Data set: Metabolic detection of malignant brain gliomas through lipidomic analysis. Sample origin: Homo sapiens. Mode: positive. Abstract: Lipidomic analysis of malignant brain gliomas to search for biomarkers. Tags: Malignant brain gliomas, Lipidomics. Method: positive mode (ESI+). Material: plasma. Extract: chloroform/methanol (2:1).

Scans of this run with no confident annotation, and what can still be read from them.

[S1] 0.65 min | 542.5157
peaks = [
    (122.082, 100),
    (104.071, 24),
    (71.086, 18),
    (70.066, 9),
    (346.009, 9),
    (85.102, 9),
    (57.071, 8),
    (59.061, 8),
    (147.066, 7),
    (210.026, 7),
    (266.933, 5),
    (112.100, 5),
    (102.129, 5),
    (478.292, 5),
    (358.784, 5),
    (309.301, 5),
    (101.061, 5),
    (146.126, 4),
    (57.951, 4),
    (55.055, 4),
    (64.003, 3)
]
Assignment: Best ion formula, uncertain: C33H68NO4+.
Assigned peaks: 147.066 = C6H11O4+; 85.102 = C6H13+; 71.086 = C5H11+; 57.071 = C4H9+

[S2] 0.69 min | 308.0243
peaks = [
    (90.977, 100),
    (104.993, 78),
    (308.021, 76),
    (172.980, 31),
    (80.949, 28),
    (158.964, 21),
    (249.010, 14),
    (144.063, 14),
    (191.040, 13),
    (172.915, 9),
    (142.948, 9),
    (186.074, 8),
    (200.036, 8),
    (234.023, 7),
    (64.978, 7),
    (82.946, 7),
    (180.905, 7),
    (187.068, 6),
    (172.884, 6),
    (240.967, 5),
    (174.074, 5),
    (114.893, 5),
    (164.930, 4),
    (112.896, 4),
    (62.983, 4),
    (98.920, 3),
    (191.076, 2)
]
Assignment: Reads as inorganic or metal-containing ion.

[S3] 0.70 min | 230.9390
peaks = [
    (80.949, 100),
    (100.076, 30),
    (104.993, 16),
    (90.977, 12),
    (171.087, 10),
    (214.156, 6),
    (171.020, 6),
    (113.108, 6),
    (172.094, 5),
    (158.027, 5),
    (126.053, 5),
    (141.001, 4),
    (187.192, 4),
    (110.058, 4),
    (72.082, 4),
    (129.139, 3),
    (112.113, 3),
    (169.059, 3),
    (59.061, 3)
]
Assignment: No annotation.

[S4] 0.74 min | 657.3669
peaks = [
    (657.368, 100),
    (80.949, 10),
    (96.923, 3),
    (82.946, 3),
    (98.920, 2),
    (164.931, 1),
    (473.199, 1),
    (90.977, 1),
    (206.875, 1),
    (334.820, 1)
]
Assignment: Best ion formula, uncertain: C28H58NaO15+. This ion alone may not settle the call.

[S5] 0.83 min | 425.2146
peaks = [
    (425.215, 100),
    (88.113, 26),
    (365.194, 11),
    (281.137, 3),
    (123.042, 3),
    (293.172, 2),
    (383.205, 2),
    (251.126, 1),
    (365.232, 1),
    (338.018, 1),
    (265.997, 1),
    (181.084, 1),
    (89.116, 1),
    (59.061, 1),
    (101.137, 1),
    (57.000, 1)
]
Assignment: Precursor loses C2H4O2 to 365.194. By mass alone: 88.113 C5H14N+.

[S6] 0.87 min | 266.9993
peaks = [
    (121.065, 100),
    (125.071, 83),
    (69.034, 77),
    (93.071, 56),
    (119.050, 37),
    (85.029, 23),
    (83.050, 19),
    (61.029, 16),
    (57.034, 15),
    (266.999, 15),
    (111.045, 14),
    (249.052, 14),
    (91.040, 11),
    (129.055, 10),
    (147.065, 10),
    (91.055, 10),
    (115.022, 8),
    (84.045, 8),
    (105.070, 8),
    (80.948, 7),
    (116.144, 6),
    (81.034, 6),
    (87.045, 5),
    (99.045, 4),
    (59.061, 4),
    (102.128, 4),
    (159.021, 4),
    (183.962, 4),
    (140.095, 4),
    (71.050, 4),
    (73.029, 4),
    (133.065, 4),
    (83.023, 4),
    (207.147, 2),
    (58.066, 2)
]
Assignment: Not annotated.

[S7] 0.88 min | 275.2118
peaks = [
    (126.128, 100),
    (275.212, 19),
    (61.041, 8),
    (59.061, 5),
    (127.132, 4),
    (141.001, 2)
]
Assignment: [M+H]+ of C17H26N2O, probably Ropivacaine, CCCN1CCCCC1C(=O)Nc1c(C)cccc1C. Likely class: Carboxylic acids and derivatives.
Possible structures for C17H26N2O [M+H]+ (probability): Ropivacaine, CCCN1CCCCC1C(=O)Nc1c(C)cccc1C: 77%; not listed: 23%
Assigned peaks: 275.212 = precursor; 126.128 = C8H16N+; 59.061 = C2H7N2+

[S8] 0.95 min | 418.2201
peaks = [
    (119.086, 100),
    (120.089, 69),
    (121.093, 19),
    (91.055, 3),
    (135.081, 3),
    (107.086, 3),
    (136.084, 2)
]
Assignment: By mass alone: 119.086 C9H11+. Tentative formulas, best first: C19H36N3O3S2+, score 0.16.

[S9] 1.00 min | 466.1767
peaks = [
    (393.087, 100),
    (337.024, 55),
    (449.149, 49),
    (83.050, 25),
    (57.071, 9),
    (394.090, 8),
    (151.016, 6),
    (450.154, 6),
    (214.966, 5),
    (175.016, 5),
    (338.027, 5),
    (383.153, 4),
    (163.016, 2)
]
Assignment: By mass alone: 83.050 C5H7O+.

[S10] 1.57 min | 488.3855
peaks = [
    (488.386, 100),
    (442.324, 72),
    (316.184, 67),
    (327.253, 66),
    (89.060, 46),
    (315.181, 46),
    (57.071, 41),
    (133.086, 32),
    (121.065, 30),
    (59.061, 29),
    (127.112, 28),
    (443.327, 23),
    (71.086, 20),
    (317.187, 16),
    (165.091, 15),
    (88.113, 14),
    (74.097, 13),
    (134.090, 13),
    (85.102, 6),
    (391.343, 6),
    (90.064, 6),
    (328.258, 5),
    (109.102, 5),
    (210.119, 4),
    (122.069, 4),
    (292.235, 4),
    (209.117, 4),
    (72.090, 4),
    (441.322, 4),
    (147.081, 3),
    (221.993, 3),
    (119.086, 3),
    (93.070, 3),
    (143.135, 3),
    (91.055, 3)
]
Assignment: By mass alone: 133.086 C6H13O3+, 127.112 C8H15O+, 121.065 C8H9O+, 109.102 C8H13+, 89.060 C4H9O2+, 88.113 C5H14N+, 74.097 C4H12N+, 71.086 C5H11+.

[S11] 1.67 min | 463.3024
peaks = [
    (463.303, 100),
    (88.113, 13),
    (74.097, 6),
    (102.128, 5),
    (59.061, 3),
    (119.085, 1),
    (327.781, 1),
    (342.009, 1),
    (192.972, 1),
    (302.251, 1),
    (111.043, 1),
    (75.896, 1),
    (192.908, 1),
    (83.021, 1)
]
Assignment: Best ion formula, uncertain: C25H44NaO6+. This ion alone may not settle the call.

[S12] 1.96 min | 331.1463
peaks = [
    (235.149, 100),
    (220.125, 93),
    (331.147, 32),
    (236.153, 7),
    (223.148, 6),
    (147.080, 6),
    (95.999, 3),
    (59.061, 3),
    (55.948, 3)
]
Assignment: Tentative formulas, best first: C19H24O3P+, score 0.16.

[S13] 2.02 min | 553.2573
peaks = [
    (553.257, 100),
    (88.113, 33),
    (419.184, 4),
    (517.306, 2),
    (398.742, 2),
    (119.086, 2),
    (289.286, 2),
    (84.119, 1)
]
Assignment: By mass alone: 119.086 C9H11+, 88.113 C5H14N+.

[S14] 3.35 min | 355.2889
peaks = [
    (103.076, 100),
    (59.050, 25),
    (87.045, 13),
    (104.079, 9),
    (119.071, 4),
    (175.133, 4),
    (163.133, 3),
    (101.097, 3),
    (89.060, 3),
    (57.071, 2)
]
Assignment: Likely formula C17H36O6 ([M+NH4]+, ion C17H40NO6+). Likely class: Organooxygen compounds. The selected precursor is its M+1 isotope peak.

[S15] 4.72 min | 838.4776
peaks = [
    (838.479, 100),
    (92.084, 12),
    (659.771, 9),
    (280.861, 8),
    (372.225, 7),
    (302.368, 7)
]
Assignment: Best ion formula, uncertain: C48H69KN3O7+. This ion alone may not settle the call.

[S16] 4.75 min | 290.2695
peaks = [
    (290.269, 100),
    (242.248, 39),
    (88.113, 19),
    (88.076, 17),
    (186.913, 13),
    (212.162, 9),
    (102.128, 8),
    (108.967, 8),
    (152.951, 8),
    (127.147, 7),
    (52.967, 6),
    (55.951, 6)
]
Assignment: Likely formula C16H35NO3 ([M+H]+, ion C16H36NO3+).
Possible structures for C16H32O3 [M+NH4]+ (probability): 16-hydroxypalmitic acid, O=C(O)CCCCCCCCCCCCCCCO: 18%; not listed: 82%
Assigned peaks: 290.269 = precursor; 242.248 = C15H32NO+ (loss of CH4O2); 102.128 = C6H16N+; 88.113 = C5H14N+; 88.076 = C4H10NO+
